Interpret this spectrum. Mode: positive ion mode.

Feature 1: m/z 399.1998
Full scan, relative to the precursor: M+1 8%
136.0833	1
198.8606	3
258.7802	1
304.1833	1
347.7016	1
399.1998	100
The ion is C18H32NaO8+. This ion alone may not settle the call. Retention 2.2 min. Collision energy 30.

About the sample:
Organism: Homo sapiens
Mass spectrometer: Thermo Q Exactive Plus Orbitrap
Time: time point 7
Method: HILIC, positive mode
Material: jejunum lumen supernatant
This injection: factor: Time point 7
Project: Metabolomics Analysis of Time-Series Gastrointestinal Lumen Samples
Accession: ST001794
